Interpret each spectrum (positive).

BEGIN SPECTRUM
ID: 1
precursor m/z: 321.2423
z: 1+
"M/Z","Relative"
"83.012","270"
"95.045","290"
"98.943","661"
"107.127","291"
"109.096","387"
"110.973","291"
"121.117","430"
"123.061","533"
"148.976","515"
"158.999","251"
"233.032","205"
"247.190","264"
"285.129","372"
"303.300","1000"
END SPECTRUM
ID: Ion formula probably C20H33O3+. tR 13.2 min.

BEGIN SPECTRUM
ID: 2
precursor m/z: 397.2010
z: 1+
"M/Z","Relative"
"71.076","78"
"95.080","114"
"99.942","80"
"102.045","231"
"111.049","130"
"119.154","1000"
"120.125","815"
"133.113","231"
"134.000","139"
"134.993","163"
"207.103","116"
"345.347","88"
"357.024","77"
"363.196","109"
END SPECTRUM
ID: Ion formula probably C24H29O5+. A better scan would help confirm this. Much of the strong signal is not assigned to this ion. tR 13.2 min.

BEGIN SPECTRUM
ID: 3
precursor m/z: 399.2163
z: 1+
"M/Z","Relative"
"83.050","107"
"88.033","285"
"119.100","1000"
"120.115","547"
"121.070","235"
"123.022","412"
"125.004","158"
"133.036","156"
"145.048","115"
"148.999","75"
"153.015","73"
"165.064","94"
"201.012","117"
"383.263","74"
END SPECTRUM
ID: Ion formula probably C24H31O5+. A better scan would help confirm this. Much of the strong signal is not assigned to this ion. tR 13.2 min.

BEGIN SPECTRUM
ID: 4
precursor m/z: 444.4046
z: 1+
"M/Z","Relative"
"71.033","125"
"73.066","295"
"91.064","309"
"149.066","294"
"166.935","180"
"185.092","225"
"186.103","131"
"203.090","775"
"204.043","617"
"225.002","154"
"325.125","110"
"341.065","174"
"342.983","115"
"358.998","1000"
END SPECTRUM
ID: Ion formula probably C26H54NO4+. Much of the strong signal is not assigned to this ion. tR 13.2 min.

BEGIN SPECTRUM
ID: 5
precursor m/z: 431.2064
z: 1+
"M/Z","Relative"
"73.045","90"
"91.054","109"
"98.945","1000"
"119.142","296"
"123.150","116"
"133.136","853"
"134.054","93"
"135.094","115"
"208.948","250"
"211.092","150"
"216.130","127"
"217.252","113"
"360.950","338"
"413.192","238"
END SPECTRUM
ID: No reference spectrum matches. No confident formula. tR 13.2 min.

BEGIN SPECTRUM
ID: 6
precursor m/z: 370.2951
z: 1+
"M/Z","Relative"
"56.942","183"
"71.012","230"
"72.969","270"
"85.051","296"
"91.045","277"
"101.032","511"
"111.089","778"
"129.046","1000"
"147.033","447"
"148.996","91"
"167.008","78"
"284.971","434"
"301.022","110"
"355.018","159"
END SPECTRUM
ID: Ion formula probably C21H40NO4+. Much of the strong signal is not assigned to this ion. tR 13.2 min.

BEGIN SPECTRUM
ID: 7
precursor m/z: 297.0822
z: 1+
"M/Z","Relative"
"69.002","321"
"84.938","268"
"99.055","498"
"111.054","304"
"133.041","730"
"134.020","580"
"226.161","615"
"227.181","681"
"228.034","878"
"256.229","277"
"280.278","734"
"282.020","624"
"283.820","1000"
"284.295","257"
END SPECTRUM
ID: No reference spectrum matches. No confident formula. tR 13.2 min.

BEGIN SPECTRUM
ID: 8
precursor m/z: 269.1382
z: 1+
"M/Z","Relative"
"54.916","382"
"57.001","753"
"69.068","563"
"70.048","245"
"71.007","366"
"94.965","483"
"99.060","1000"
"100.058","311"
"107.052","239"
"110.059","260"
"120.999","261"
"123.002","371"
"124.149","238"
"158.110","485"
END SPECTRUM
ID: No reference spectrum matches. No confident formula. tR 13.2 min.

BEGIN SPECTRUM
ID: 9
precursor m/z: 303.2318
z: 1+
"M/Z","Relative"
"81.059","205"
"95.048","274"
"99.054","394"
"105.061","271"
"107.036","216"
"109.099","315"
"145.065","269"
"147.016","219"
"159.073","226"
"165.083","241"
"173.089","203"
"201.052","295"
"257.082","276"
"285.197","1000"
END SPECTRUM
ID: Ion formula probably C20H31O2+. tR 13.2 min.

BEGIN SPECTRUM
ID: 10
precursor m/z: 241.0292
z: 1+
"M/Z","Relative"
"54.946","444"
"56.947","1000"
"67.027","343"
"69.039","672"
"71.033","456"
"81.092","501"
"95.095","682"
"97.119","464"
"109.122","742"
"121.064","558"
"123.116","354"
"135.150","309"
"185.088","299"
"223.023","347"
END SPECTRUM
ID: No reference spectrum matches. No confident formula. tR 13.3 min.

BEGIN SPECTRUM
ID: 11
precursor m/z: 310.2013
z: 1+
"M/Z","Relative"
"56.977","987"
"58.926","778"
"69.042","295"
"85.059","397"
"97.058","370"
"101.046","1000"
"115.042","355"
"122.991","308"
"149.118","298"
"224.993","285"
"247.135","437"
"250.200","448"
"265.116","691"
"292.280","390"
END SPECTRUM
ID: Composition C17H28NO4+; not identified further. Much of the strong signal is not assigned to this ion. tR 13.3 min.

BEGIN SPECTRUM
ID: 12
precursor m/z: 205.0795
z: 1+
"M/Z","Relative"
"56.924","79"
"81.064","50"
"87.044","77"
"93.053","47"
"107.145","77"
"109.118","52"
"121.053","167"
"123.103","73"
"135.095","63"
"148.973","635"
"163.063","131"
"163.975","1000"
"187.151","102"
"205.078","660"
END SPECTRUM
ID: Ion formula probably C11H13N2S+. A better scan would help confirm this. Much of the strong signal is not assigned to this ion. tR 13.3 min.

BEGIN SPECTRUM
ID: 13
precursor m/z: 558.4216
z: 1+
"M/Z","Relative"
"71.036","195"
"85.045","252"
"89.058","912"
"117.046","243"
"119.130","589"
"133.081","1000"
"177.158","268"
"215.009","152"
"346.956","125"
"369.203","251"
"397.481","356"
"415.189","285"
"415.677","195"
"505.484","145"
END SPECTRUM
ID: Ion formula probably C27H60NO10+. Much of the strong signal is not assigned to this ion. tR 13.2 min.

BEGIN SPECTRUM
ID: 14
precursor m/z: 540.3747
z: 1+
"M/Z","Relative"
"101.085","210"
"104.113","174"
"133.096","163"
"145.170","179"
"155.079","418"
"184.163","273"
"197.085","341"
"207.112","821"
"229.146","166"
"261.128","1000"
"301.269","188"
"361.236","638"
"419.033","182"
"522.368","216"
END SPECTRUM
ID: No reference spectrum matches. No confident formula. tR 13.2 min.

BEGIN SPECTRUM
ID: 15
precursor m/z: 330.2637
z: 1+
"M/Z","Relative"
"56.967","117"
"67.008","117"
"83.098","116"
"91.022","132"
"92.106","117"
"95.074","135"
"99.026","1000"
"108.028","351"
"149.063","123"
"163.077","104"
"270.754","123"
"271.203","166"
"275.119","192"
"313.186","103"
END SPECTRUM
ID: Ion formula probably C18H36NO4+. A better scan would help confirm this. Much of the strong signal is not assigned to this ion. tR 13.3 min.

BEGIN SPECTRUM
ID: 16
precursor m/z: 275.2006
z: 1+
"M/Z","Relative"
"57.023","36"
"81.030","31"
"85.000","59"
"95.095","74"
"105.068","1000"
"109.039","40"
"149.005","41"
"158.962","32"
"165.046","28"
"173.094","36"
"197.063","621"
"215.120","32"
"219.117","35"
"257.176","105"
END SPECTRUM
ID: Ion formula probably C18H27O2+. Much of the strong signal is not assigned to this ion. tR 13.2 min.

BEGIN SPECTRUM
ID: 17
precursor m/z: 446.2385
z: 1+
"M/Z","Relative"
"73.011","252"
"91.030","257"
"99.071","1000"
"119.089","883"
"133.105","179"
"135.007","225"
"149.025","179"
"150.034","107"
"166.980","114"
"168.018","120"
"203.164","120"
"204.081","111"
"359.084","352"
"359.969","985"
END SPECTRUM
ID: Ion formula probably C21H36NO9+. A better scan would help confirm this. Much of the strong signal is not assigned to this ion. tR 13.2 min.

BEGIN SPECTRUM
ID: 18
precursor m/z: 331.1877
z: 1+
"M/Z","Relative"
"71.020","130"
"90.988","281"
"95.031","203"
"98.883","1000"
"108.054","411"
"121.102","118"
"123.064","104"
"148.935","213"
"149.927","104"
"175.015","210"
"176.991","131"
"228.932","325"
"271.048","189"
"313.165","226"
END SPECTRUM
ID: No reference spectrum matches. No confident formula. tR 13.2 min.

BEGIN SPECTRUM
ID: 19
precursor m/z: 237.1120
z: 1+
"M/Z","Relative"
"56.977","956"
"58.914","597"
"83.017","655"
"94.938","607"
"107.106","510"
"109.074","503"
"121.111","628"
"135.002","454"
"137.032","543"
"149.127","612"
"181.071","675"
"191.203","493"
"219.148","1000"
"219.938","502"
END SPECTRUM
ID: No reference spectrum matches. No confident formula. tR 13.2 min.

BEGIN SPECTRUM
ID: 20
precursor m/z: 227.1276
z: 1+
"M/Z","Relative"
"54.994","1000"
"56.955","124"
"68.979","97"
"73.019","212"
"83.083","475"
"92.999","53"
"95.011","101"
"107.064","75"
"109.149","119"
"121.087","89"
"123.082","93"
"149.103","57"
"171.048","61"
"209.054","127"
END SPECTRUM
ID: Composition C12H19O4+; not identified further. A better scan would help confirm this. Much of the strong signal is not assigned to this ion. tR 13.3 min.

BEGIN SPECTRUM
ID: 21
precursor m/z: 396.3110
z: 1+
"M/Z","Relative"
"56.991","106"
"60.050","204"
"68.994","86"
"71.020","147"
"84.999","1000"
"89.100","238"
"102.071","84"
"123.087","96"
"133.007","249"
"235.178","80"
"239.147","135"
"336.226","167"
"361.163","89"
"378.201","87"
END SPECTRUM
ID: Ion formula probably C23H42NO4+. A better scan would help confirm this. Much of the strong signal is not assigned to this ion. tR 13.2 min.

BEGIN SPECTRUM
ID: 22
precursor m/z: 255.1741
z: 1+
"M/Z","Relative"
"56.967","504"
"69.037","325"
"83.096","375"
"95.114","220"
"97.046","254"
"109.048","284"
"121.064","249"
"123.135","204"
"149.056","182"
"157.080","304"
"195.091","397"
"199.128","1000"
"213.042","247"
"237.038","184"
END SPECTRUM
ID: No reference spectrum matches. No confident formula. tR 13.3 min.

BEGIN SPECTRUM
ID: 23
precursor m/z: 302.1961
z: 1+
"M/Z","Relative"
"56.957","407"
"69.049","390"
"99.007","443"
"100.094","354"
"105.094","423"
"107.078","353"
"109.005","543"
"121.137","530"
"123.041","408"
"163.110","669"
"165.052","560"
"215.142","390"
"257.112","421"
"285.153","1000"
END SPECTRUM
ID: Ion formula probably C15H28NO5+. Much of the strong signal is not assigned to this ion. tR 13.2 min.

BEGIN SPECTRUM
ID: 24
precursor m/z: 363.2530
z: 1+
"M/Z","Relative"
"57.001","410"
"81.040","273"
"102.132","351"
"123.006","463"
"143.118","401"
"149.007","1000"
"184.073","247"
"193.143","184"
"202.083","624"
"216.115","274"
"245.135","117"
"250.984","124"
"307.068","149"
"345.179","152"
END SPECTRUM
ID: Ion formula probably C22H35O4+. Much of the strong signal is not assigned to this ion. tR 13.2 min.

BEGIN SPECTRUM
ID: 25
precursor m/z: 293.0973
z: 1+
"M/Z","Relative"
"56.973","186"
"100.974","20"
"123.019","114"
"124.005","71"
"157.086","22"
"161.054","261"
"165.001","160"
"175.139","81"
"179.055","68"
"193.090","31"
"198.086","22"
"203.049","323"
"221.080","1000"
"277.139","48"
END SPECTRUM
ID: Composition C19H14FO2+; not identified further. A better scan would help confirm this. Much of the strong signal is not assigned to this ion. tR 13.2 min.

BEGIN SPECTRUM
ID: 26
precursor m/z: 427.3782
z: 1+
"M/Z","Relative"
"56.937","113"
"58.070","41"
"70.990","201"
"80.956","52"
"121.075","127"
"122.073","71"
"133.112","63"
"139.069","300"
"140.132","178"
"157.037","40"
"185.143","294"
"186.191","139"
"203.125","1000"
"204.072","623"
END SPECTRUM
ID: Composition C26H51O4+; not identified further. A better scan would help confirm this. Much of the strong signal is not assigned to this ion. tR 13.2 min.

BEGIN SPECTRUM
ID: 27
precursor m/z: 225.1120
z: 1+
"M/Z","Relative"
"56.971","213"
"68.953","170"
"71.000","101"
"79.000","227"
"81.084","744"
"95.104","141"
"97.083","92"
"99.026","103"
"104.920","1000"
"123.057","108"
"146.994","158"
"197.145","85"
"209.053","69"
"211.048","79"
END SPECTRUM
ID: Composition C12H17O4+; not identified further. A better scan would help confirm this. tR 13.2 min.

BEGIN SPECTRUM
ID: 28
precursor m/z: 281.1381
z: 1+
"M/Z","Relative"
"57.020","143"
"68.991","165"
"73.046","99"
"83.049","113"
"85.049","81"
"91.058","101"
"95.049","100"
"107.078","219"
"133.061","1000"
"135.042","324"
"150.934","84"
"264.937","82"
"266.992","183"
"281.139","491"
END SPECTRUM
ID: Ion formula probably C15H21O5+. Much of the strong signal is not assigned to this ion. tR 13.3 min.

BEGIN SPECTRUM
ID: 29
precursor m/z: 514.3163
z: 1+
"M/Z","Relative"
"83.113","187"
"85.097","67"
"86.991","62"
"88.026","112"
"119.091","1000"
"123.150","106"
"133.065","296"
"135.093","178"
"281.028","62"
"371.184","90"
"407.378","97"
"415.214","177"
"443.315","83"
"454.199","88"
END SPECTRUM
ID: Ion formula probably C30H44NO6+. A better scan would help confirm this. tR 13.3 min.

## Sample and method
Species: Homo sapiens
Instrument: Orbitrap Eclipse
Study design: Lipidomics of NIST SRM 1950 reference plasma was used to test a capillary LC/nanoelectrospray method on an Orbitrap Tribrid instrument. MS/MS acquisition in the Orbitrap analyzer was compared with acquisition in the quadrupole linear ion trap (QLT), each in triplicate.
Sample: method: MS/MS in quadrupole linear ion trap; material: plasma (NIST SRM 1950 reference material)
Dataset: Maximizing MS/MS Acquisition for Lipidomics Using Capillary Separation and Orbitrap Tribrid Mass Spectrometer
